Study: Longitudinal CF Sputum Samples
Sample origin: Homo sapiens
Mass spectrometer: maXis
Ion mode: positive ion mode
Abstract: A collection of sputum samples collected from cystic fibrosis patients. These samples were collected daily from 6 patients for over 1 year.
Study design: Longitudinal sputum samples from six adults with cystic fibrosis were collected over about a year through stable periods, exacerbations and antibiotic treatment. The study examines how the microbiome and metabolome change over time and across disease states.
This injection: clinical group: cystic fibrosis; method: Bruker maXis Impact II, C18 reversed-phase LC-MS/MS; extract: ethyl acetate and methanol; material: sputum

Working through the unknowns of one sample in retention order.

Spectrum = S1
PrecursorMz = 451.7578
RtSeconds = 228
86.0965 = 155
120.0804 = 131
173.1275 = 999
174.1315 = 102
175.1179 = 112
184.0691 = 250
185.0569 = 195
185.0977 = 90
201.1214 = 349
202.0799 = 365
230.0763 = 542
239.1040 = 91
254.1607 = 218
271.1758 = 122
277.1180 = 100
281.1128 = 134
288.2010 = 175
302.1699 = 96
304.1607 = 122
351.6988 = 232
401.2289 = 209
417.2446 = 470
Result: Small ions: 173.1275 C8H17N2O2+, 120.0804 C8H10N+.

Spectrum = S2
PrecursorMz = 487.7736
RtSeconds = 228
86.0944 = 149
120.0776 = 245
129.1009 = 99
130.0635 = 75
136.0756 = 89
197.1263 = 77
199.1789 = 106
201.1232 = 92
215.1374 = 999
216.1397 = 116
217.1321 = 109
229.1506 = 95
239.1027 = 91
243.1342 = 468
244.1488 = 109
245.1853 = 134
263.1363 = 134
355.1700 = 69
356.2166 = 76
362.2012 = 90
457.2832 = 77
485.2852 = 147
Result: Small ions: 130.0635 C9H8N+, 129.1009 C6H13N2O+.

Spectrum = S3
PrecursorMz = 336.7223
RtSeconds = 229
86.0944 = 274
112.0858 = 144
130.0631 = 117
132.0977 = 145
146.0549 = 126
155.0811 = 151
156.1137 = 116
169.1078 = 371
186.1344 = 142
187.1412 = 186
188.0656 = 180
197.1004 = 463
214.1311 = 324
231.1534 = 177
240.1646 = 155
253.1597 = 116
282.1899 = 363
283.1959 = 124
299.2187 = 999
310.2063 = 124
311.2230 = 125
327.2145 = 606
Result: Small ions: 112.0858 C5H10N3+.

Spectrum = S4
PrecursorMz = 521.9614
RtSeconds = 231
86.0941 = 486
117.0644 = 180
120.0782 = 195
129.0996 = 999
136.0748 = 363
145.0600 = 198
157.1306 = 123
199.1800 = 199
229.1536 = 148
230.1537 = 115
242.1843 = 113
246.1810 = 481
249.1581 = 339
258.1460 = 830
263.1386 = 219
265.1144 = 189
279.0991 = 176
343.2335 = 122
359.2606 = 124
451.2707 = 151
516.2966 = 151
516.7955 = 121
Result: Small ions: 145.0600 C5H9N2O3+, 136.0748 C8H10NO+, 117.0644 C4H9N2O2+.

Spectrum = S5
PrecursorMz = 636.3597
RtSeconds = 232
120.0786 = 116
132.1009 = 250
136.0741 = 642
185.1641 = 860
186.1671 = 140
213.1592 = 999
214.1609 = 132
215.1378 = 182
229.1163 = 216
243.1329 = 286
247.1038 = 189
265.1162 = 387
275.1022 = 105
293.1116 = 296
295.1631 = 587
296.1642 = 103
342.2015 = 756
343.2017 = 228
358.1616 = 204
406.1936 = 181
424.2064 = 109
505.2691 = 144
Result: Likely formula C31H49N5O9 ([M+H]+, ion C31H50N5O9+).
Peaks: 132.1009 C6H14NO2+; 136.0741 C8H10NO+; 185.1641 C10H21N2O+; 215.1378 C10H19N2O3+; 229.1163 C10H17N2O4+; 243.1329 C11H19N2O4+; 265.1162 C13H17N2O4+; 275.1022 C17H13N3O+•; 293.1116 C14H17N2O5+; 295.1631 C15H23N2O4+; 358.1616 C20H24NO5+; 406.1936 C20H28N3O6+; 424.2064 C22H32O8+•; 505.2691 C21H39N5O9+•

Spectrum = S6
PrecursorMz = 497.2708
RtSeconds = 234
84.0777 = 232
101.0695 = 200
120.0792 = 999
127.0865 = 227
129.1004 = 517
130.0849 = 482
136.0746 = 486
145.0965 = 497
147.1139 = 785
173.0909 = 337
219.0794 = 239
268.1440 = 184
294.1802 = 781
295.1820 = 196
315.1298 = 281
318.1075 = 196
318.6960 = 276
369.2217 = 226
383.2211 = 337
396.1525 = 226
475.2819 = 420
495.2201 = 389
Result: Small ions: 173.0909 C7H13N2O3+, 145.0965 C6H13N2O2+, 136.0746 C8H10NO+, 130.0849 C6H12NO2+.

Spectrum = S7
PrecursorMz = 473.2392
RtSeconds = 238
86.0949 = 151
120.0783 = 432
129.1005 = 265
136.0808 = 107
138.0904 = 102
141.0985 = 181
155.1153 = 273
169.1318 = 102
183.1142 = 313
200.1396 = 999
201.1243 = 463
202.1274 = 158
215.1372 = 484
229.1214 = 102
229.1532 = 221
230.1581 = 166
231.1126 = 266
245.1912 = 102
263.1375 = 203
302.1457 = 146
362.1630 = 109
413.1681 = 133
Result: Likely formula C24H32N4O6 ([M+H]+, ion C24H33N4O6+). A better scan would help confirm this.
Chance of each structure for C24H32N4O6 [M+H]+: CC(C)C(NC(=O)C1CCCN1C(=O)C(Cc1ccccc1)NC(=O)C1CCC(=O)N1)C(=O)O (in silico) 0.14; none of these 0.86
Peaks: 86.0949 C5H12N+; 129.1005 C6H13N2O+; 138.0904 C8H12NO+; 169.1318 C9H17N2O+; 201.1243 C12H15N3+•; 215.1372 C10H19N2O3+; 229.1214 C15H17O2+; 229.1532 C11H21N2O3+; 263.1375 C14H19N2O3+; 302.1457 C13H22N2O6+•; 413.1681 C22H25N2O6+

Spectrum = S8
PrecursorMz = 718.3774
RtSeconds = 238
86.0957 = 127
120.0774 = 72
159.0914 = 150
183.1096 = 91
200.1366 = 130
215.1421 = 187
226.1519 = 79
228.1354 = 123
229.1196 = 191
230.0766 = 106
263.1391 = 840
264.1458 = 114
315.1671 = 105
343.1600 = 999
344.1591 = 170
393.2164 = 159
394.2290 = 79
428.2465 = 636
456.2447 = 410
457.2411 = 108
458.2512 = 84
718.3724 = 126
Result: Likely formula C34H51N7O10 ([M+H]+, ion C34H52N7O10+).
Peaks: 86.0957 C5H12N+; 159.0914 C10H11N2+; 215.1421 C15H19O+; 228.1354 C13H16N4+•; 230.0766 C9H8N7O+; 263.1391 C17H17N3+•; 264.1458 C14H20N2O3+•; 315.1671 C18H23N2O3+; 393.2164 C27H27N3+•; 456.2447 C25H34N3O5+; 718.3724 C34H52N7O10+ (precursor)

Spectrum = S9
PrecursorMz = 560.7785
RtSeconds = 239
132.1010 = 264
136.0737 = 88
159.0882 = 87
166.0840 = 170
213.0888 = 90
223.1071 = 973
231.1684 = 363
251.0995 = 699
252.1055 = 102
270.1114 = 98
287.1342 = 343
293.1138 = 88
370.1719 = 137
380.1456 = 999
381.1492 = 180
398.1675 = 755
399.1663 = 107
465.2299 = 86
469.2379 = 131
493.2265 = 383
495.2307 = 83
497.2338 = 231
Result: Small ions: 132.1010 C6H14NO2+.

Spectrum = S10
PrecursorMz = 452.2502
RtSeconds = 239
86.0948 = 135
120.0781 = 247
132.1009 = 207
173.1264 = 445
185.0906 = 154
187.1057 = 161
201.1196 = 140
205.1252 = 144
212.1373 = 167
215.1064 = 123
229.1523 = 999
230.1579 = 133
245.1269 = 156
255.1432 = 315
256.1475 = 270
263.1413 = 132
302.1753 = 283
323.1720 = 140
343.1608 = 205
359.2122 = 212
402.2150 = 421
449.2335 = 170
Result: Best ion formula, uncertain: C20H38NO10+. The call may need more than this one scan.

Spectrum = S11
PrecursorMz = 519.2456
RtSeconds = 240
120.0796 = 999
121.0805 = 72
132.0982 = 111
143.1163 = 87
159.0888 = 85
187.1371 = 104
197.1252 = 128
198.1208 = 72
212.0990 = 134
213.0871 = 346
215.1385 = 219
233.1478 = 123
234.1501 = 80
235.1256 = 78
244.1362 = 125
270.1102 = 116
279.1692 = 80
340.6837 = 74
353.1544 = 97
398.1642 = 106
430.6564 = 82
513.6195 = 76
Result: Best ion formula, uncertain: C25H35N4O8+. A better scan would help confirm this.
Chance of each structure for C25H36N4O9 [M+H-H2O]+: CCC(C)C(NC(=O)C(CCC(=O)O)NC(=O)C(CCC(=O)O)NC(=O)C(N)Cc1ccccc1)C(=O)O 0.11; none of these 0.89
Peaks: 120.0796 C8H10N+; 143.1163 C7H15N2O+; 213.0871 C12H11N3O+•; 233.1478 C10H21N2O4+; 270.1102 C16H16NO3+; 279.1692 C15H23N2O3+; 398.1642 C18H26N2O8+•

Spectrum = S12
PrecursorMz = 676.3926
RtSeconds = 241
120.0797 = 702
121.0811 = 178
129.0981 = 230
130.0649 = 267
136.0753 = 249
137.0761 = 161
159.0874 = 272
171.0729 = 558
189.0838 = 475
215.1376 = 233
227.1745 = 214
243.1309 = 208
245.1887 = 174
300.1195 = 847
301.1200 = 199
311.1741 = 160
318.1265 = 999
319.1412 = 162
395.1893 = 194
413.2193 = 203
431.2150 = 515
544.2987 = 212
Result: Small ions: 120.0797 C8H10N+.

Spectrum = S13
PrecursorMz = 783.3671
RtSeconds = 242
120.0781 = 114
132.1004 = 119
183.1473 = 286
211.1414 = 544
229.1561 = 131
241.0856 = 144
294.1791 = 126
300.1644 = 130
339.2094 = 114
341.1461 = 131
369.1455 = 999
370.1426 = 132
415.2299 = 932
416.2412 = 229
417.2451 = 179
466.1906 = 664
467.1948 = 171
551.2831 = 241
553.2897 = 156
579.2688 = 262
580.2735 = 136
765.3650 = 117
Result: Not annotated.

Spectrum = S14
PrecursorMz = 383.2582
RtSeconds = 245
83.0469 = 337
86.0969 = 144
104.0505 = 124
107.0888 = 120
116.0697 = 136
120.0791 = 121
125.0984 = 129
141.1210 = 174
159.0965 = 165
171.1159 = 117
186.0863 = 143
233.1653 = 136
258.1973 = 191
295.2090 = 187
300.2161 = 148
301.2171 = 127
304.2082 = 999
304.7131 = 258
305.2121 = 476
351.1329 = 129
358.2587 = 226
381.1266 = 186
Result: Small ions: 171.1159 C13H15+, 116.0697 C5H10NO2+.

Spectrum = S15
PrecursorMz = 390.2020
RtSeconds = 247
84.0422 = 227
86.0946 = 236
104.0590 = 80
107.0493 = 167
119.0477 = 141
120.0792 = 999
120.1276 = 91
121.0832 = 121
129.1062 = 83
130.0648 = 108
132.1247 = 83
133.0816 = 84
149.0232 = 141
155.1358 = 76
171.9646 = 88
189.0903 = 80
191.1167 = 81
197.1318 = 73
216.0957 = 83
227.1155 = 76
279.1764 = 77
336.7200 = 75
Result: Best ion formula, uncertain: C20H28N3O5+.
Chance of each structure for C20H29N3O6 [M+H-H2O]+: Phe-Leu-Glu, CC(C)CC(NC(=O)C(N)Cc1ccccc1)C(=O)NC(CCC(=O)O)C(=O)O 0.14; Phe-Glu-Ile, CCC(C)C(NC(=O)C(CCC(=O)O)NC(=O)C(N)Cc1ccccc1)C(=O)O 0.04; none of these 0.82
Peaks: 107.0493 C7H7O+; 119.0477 C8H7O+; 120.0792 C8H10N+; 130.0648 C9H8N+; 189.0903 C12H13O2+; 191.1167 C11H15N2O+; 197.1318 C15H17+; 216.0957 C8H14N3O4+; 227.1155 C14H15N2O+

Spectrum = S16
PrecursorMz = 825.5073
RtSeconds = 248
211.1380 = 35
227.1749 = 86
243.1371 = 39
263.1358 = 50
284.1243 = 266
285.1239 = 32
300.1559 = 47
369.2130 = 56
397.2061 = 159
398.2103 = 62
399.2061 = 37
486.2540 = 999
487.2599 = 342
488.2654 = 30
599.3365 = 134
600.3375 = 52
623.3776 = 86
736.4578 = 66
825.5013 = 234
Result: Best ion formula, uncertain: C39H69N8O11+.

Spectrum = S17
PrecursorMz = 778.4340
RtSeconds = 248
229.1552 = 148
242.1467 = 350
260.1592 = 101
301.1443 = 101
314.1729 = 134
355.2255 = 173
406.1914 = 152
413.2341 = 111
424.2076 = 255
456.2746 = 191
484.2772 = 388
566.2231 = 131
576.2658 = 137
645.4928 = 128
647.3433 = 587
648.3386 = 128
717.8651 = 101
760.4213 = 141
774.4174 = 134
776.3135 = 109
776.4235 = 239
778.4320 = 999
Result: Likely formula C37H59N7O11 ([M+H]+, ion C37H60N7O11+). A better scan would help confirm this.
Peaks: 229.1552 C14H19N3+•; 242.1467 C9H18N6O2+•; 301.1443 C7H21N6O7+; 314.1729 C19H24NO3+; 355.2255 C26H29N+•; 413.2341 C18H37O10+; 456.2746 C16H38N7O8+; 484.2772 C27H38N3O5+; 647.3433 C27H49N7O11+•; 778.4320 C37H60N7O11+ (precursor)

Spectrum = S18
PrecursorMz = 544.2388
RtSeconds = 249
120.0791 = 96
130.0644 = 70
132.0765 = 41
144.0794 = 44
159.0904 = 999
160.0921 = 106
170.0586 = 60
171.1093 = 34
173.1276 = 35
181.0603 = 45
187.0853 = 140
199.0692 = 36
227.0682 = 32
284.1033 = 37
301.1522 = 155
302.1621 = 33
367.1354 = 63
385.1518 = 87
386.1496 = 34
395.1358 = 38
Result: Likely formula C26H33N5O8 ([M+H]+, ion C26H34N5O8+).
Peaks: 120.0791 C8H10N+; 130.0644 C9H8N+; 132.0765 C4H10N3O2+; 144.0794 C10H10N+; 159.0904 C10H11N2+; 170.0586 C11H8NO+; 181.0603 C8H9N2O3+; 187.0853 C11H11N2O+; 301.1522 C17H21N2O3+; 367.1354 C18H23O8+; 385.1518 C24H21N2O3+

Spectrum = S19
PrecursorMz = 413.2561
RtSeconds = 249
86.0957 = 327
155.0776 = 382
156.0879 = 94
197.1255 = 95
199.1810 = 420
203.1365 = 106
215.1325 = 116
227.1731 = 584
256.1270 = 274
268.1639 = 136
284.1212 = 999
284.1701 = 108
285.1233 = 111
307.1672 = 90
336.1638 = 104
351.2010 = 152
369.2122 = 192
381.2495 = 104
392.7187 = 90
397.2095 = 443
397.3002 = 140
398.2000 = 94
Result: Small ions: 86.0957 C5H12N+.

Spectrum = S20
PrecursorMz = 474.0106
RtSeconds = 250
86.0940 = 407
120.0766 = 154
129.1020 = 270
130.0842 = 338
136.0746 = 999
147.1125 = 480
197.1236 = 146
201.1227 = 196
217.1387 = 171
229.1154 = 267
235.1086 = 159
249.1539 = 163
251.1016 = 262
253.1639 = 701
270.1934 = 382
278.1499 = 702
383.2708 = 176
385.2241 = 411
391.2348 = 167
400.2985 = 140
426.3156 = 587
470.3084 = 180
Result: Small ions: 136.0746 C8H10NO+.

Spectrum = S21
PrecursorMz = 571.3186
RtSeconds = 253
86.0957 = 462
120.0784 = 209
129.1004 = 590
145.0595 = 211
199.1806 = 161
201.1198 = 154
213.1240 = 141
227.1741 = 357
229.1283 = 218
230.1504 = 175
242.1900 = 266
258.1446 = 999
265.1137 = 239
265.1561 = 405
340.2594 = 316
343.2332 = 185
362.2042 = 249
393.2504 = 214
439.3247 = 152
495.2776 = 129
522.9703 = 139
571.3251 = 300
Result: Small ions: 145.0595 C5H9N2O3+, 86.0957 C5H12N+.

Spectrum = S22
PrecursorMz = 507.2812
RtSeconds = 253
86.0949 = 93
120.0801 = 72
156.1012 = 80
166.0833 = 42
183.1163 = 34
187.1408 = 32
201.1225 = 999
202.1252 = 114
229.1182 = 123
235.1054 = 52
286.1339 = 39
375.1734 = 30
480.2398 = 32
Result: [M+H]+ of C25H38N4O7; a weak lead is CC(C)CC(NC(=O)C(NC(=O)C(N)CCC(=O)O)C(C)C)C(=O)NC(Cc1ccccc1)C(=O)O or something close to it.
Peaks: 86.0949 C5H12N+; 120.0801 C8H10N+; 156.1012 C8H14NO2+; 201.1225 C9H17N2O3+; 235.1054 C12H15N2O3+
